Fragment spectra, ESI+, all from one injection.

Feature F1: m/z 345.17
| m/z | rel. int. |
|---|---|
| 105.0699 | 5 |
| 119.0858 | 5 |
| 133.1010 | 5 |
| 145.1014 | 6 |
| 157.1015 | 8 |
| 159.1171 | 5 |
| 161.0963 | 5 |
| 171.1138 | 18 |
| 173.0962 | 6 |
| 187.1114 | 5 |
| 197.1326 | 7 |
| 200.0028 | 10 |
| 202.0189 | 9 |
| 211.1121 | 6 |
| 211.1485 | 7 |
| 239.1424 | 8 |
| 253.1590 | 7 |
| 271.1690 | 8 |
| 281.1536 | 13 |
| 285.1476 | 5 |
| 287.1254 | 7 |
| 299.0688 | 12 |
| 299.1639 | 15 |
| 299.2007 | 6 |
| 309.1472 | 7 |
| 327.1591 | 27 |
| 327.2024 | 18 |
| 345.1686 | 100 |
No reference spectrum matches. Formula: undetermined. Low-mass fragments fit 159.1171 C12H15+, 133.1010 C10H13+, 119.0858 C9H11+, 105.0699 C8H9+. It comes off at 7.2 min.

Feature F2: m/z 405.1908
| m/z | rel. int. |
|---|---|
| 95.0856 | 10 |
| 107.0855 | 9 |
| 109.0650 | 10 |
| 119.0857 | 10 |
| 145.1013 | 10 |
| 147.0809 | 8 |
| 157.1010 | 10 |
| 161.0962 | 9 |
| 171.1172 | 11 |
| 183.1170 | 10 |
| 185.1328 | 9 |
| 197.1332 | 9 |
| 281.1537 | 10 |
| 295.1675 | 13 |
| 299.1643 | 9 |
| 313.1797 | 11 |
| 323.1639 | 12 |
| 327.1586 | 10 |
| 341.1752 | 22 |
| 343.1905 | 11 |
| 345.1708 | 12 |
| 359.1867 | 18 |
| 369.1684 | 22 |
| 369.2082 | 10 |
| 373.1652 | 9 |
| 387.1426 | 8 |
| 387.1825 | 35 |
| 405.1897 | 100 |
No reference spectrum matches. Formula: undetermined. Low-mass fragments fit 171.1172 C13H15+, 119.0857 C9H11+, 109.0650 C7H9O+, 107.0855 C8H11+, 95.0856 C7H11+. It comes off at 7.0 min.

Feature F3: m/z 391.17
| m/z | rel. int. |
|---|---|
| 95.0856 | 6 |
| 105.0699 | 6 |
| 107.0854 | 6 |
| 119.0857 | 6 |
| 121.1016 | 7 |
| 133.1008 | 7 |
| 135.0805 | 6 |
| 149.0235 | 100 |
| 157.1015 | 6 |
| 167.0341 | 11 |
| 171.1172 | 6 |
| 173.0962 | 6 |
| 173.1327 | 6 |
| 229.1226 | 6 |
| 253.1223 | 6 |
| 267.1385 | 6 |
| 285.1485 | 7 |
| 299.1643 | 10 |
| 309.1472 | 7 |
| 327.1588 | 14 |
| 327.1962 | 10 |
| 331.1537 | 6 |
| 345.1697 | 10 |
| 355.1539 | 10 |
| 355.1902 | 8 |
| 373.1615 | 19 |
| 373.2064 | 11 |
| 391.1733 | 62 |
Reads as calcium adduct ion (CaC16H33NO5S+). It comes off at 7.0 min.

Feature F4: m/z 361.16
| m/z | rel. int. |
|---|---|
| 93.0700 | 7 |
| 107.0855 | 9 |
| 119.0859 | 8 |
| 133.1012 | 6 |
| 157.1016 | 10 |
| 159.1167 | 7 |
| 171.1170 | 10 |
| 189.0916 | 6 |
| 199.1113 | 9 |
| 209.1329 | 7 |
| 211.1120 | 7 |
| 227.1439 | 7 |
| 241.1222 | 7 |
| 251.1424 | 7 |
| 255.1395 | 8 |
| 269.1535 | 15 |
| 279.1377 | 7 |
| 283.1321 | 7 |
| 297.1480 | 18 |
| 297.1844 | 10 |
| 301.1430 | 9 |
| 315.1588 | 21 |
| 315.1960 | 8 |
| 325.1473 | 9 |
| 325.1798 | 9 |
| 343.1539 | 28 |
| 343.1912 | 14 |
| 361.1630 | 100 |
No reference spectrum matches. Formula: undetermined. Low-mass fragments fit 171.1170 C13H15+, 159.1167 C12H15+, 133.1012 C10H13+, 119.0859 C9H11+, 107.0855 C8H11+, 93.0700 C7H9+. It comes off at 7.0 min.

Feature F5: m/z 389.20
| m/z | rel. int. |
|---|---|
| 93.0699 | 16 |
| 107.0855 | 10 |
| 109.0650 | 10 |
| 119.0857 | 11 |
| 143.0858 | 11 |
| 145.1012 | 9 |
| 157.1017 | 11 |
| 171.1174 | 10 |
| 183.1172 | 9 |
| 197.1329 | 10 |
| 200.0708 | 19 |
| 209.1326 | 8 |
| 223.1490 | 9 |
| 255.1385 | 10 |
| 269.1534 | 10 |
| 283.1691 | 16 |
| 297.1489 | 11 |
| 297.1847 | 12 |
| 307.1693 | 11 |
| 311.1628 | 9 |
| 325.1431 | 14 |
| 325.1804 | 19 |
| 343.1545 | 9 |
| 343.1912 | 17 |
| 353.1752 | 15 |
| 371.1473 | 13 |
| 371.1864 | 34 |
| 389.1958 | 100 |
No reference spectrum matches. Formula: undetermined. Low-mass fragments fit 171.1174 C13H15+, 143.0858 C11H11+, 119.0857 C9H11+, 109.0650 C7H9O+, 107.0855 C8H11+, 93.0699 C7H9+. It comes off at 6.9 min.

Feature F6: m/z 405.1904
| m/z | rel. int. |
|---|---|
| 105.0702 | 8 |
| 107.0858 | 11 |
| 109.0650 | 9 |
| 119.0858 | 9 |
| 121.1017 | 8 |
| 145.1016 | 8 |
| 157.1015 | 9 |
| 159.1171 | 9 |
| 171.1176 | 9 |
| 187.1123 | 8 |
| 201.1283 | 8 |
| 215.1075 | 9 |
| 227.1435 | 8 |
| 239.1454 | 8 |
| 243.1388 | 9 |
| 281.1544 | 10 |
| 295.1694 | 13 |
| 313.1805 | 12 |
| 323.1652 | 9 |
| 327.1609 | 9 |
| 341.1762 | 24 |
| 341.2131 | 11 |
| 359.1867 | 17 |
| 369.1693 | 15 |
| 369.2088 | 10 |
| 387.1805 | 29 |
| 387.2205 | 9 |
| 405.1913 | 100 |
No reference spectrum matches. Formula: undetermined. Low-mass fragments fit 159.1171 C12H15+, 121.1017 C9H13+, 119.0858 C9H11+, 109.0650 C7H9O+, 107.0858 C8H11+, 105.0702 C8H9+. It comes off at 7.2 min.

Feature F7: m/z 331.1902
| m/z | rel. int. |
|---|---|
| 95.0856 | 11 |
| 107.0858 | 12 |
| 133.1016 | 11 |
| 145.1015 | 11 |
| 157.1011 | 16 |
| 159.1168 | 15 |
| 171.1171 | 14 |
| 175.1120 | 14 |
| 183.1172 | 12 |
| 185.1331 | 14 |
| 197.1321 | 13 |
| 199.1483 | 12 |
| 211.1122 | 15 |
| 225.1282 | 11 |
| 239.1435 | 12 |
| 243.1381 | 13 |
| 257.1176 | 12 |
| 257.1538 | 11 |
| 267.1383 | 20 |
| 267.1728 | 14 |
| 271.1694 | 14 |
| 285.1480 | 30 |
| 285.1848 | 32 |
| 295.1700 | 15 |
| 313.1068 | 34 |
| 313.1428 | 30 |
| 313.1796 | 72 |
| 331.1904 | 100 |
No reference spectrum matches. Formula: undetermined. Low-mass fragments fit 171.1171 C13H15+, 159.1168 C12H15+, 133.1016 C10H13+, 107.0858 C8H11+, 95.0856 C7H11+. It comes off at 7.2 min.

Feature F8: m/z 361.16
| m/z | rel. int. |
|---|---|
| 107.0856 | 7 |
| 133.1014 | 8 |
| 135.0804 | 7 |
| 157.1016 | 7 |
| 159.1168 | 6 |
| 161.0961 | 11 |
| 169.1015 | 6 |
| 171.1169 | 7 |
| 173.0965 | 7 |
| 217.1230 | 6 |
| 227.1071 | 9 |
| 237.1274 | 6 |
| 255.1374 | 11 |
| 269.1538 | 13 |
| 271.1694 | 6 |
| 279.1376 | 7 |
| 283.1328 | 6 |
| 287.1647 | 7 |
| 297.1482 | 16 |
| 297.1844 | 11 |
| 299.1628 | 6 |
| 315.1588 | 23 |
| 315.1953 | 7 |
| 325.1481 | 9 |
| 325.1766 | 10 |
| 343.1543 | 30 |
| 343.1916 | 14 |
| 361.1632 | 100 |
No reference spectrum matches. Formula: undetermined. Low-mass fragments fit 171.1169 C13H15+, 169.1015 C13H13+, 159.1168 C12H15+, 135.0804 C9H11O+, 133.1014 C10H13+, 107.0856 C8H11+. It comes off at 6.9 min.

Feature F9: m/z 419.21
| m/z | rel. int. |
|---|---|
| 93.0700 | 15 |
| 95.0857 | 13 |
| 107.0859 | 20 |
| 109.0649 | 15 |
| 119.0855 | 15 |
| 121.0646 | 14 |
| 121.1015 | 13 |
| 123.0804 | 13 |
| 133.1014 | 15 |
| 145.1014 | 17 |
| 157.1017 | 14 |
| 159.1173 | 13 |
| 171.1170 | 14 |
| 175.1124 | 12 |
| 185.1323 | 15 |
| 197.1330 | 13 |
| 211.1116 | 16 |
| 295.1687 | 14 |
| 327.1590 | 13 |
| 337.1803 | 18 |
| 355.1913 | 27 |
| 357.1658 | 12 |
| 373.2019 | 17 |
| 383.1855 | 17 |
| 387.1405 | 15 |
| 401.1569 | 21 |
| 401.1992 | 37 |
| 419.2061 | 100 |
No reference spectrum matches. Formula: undetermined. Low-mass fragments fit 171.1170 C13H15+, 159.1173 C12H15+, 133.1014 C10H13+, 123.0804 C8H11O+, 121.1015 C9H13+, 121.0646 C8H9O+, 119.0855 C9H11+, 109.0649 C7H9O+, 107.0859 C8H11+, 95.0857 C7H11+, 93.0700 C7H9+. It comes off at 7.2 min.

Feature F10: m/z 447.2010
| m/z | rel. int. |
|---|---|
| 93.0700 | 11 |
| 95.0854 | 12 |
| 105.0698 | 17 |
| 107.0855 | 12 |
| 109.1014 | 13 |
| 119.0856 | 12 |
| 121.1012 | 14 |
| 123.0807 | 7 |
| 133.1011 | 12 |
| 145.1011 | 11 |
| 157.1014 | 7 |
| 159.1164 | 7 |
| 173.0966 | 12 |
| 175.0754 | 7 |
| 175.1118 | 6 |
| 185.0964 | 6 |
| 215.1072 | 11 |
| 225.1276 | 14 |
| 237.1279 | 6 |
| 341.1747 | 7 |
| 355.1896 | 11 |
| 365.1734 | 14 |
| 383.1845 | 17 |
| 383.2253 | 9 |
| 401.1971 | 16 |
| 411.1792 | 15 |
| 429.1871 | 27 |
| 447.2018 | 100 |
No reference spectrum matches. Formula: undetermined. Low-mass fragments fit 133.1011 C10H13+, 123.0807 C8H11O+, 121.1012 C9H13+, 119.0856 C9H11+, 109.1014 C8H13+, 107.0855 C8H11+, 105.0698 C8H9+, 95.0854 C7H11+, 93.0700 C7H9+. It comes off at 7.0 min.

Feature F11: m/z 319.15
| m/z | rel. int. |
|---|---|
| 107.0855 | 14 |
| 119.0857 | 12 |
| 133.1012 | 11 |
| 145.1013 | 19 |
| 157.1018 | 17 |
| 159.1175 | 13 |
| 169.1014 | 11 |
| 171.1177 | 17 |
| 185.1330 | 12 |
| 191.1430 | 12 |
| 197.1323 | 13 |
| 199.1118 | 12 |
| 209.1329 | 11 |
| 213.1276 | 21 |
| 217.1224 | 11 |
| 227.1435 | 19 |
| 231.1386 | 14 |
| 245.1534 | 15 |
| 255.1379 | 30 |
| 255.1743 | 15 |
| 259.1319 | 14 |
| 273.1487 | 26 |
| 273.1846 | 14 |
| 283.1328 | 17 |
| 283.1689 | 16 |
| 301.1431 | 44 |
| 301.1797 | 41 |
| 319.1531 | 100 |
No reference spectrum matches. Formula: undetermined. Low-mass fragments fit 169.1014 C13H13+, 133.1012 C10H13+, 119.0857 C9H11+, 107.0855 C8H11+. It comes off at 6.9 min.

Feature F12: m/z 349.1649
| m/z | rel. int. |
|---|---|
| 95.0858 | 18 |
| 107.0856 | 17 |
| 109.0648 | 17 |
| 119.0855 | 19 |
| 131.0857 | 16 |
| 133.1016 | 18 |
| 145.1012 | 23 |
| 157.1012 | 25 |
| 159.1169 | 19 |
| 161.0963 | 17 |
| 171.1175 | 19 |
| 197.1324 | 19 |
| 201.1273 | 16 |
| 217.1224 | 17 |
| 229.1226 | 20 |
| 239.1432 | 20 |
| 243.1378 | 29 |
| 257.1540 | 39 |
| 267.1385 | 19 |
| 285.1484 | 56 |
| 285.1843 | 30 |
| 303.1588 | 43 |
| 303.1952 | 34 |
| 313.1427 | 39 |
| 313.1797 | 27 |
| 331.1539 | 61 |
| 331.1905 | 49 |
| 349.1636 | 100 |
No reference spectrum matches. Formula: undetermined. Low-mass fragments fit 171.1175 C13H15+, 159.1169 C12H15+, 133.1016 C10H13+, 131.0857 C10H11+, 119.0855 C9H11+, 109.0648 C7H9O+, 107.0856 C8H11+, 95.0858 C7H11+. It comes off at 6.9 min.

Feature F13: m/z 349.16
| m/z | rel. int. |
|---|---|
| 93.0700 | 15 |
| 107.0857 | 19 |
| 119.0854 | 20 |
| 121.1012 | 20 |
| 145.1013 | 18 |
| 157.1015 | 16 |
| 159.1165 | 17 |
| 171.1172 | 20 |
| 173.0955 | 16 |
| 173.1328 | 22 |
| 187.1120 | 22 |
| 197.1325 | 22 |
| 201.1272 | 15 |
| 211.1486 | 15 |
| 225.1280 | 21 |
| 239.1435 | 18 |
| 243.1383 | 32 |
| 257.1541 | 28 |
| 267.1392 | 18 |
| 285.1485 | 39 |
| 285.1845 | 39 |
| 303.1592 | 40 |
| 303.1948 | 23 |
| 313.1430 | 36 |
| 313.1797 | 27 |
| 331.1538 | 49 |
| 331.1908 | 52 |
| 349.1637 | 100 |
Reads as calcium adduct ion (CaC14H31NO4S+). It comes off at 7.1 min.

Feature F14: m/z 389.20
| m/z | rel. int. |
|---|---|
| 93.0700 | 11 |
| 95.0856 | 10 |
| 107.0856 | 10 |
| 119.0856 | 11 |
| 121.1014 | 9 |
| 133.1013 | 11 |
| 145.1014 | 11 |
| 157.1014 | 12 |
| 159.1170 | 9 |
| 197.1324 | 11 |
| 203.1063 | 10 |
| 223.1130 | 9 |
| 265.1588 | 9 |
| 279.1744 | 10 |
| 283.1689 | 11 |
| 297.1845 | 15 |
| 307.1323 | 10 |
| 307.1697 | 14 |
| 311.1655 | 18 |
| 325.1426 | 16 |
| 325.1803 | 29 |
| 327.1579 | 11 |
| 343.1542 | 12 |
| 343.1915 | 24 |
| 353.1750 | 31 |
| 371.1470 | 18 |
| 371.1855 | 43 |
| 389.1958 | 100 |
Likely metal adduct ion. It comes off at 7.1 min.

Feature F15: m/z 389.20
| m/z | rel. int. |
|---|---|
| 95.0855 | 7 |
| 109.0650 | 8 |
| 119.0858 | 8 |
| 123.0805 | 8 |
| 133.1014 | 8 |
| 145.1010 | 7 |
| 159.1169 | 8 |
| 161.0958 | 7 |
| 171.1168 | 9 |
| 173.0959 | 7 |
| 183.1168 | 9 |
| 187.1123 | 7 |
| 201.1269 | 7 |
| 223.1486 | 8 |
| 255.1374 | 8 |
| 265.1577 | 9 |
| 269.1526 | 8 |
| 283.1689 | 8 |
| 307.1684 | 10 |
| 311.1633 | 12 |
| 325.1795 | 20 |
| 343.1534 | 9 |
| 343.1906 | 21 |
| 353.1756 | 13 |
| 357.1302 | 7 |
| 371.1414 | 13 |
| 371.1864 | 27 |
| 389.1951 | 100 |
Likely metal adduct ion. It comes off at 7.2 min.

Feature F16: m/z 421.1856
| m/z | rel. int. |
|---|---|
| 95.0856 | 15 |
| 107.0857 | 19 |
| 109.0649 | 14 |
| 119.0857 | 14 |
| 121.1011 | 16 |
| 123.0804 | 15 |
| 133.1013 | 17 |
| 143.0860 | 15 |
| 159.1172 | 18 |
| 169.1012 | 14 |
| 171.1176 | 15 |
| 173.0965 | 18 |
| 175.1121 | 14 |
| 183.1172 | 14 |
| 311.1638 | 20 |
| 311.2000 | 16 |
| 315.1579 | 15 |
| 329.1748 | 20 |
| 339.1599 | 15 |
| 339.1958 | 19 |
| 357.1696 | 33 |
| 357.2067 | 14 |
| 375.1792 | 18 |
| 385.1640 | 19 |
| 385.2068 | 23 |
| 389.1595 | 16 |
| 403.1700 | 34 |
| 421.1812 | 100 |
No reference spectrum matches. Formula: undetermined. Low-mass fragments fit 169.1012 C13H13+, 159.1172 C12H15+, 143.0860 C11H11+, 133.1013 C10H13+, 123.0804 C8H11O+, 121.1011 C9H13+, 119.0857 C9H11+, 109.0649 C7H9O+, 107.0857 C8H11+, 95.0856 C7H11+. It comes off at 7.0 min.

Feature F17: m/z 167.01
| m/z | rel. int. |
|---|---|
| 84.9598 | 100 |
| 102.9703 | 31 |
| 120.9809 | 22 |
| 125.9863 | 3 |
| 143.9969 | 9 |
Reads as calcium adduct ion (CaC3H8N2O2Na+). It comes off at 7.1 min.

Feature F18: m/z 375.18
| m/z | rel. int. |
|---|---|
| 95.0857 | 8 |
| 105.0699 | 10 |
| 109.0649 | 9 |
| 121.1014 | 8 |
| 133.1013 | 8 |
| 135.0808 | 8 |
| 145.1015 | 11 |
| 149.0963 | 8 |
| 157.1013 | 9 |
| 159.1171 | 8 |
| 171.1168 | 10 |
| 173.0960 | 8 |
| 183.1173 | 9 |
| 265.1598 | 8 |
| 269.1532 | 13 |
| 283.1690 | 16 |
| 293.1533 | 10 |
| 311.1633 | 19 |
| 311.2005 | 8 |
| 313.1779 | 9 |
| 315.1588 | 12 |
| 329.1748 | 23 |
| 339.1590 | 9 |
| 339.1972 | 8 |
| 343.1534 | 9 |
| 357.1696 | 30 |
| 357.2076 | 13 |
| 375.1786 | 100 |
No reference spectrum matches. Formula: undetermined. Low-mass fragments fit 171.1168 C13H15+, 159.1171 C12H15+, 149.0963 C10H13O+, 135.0808 C9H11O+, 133.1013 C10H13+, 121.1014 C9H13+, 109.0649 C7H9O+, 105.0699 C8H9+, 95.0857 C7H11+. It comes off at 7.1 min.

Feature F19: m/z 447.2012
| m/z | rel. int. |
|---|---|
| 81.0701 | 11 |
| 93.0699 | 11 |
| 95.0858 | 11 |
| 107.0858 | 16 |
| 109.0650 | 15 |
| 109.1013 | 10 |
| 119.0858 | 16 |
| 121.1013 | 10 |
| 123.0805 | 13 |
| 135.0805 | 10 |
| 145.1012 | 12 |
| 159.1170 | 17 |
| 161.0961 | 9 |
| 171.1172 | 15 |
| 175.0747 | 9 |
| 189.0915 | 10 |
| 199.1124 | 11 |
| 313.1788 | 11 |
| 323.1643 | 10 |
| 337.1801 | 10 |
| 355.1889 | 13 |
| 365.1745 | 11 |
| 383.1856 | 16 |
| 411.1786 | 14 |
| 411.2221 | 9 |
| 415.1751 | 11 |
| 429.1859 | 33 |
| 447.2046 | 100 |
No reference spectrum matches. Formula: undetermined. Low-mass fragments fit 171.1172 C13H15+, 159.1170 C12H15+, 135.0805 C9H11O+, 123.0805 C8H11O+, 121.1013 C9H13+, 119.0858 C9H11+, 109.1013 C8H13+, 109.0650 C7H9O+, 107.0858 C8H11+, 95.0858 C7H11+, 93.0699 C7H9+, 81.0701 C6H9+. It comes off at 6.8 min.

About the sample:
Source given for the study: environmental samples
Acquired on: Q Exactive
Latitude and longitude as deposited: 34.85 N, 121.50 W
Material: seawater dissolved organic matter
Extract: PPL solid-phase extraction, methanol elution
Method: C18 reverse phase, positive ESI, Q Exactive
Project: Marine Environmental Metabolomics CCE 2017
